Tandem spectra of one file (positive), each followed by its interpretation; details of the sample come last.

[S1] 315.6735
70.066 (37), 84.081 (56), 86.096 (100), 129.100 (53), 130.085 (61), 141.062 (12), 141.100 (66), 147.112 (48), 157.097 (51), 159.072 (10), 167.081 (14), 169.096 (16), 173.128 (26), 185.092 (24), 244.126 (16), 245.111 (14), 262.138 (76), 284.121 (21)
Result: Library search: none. No confident formula. By mass alone: 86.096 C5H12N+. It comes off at 0.4 min.

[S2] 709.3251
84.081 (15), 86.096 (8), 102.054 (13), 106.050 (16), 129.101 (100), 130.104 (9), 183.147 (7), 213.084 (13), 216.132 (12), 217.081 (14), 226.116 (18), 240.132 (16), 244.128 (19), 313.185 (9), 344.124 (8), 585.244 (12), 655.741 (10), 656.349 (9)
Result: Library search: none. No confident formula. By mass alone: 129.101 C6H13N2O+, 106.050 C3H8NO3+, 102.054 C4H8NO2+, 86.096 C5H12N+, 84.081 C5H10N+. It comes off at 2.9 min.

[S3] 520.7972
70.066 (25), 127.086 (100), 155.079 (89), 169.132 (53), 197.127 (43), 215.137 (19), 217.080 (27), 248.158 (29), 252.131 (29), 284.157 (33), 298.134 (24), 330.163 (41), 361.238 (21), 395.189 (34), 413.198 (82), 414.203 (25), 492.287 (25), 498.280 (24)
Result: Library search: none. No confident formula. By mass alone: 127.086 C6H11N2O+. It comes off at 3.1 min.

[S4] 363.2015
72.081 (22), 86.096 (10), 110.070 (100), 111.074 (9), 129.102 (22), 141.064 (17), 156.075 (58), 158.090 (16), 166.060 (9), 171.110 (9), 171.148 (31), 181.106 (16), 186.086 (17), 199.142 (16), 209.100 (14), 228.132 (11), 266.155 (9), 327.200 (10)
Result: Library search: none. No confident formula. By mass alone: 171.148 C9H19N2O+, 156.075 C6H10N3O2+, 141.064 C6H9N2O2+, 129.102 C6H13N2O+, 110.070 C5H8N3+, 86.096 C5H12N+. It comes off at 2.9 min.

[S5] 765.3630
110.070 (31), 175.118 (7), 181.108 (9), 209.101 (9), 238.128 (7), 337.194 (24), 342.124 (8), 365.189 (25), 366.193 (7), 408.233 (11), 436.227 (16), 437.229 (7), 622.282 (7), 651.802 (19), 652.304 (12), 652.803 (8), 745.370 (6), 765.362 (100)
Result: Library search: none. No confident formula. By mass alone: 110.070 C5H8N3+. It comes off at 2.7 min.

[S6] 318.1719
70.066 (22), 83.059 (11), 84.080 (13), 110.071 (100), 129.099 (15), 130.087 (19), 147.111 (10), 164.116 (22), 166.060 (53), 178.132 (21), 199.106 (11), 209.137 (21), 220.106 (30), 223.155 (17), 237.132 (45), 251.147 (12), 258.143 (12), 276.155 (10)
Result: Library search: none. No confident formula. By mass alone: 147.111 C6H15N2O2+, 110.071 C5H8N3+, 84.080 C5H10N+, 83.059 C4H7N2+. It comes off at 1.3 min.

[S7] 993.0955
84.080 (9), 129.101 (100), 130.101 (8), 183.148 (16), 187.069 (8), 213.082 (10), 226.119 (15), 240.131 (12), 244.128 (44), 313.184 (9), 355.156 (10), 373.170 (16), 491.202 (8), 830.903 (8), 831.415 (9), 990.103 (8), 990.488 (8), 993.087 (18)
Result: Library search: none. No confident formula. By mass alone: 129.101 C6H13N2O+, 84.080 C5H10N+. It comes off at 3.0 min.

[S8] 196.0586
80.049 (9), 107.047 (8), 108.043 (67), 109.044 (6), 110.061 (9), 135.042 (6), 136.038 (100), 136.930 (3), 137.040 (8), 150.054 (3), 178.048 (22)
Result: Main product ions: 136.038 C7H6NO2+, 108.043 C6H6NO+. [M+H]+ of C9H9NO4, probably N-Acetyl Mesalazine, CC(=O)Nc1ccc(O)c(C(=O)O)c1. Class: Benzene and substituted derivatives. It comes off at 1.4 min.
Candidates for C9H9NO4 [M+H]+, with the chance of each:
- N-Acetyl Mesalazine, CC(=O)Nc1ccc(O)c(C(=O)O)c1: 86%
- other: 14%

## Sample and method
Species: Homo sapiens
Mass spectrometer: impact
Clinical group: inflammatory bowel disease
Material: intestinal biopsy
Tags: IBD, Biopsy, GNPS, metabolomics
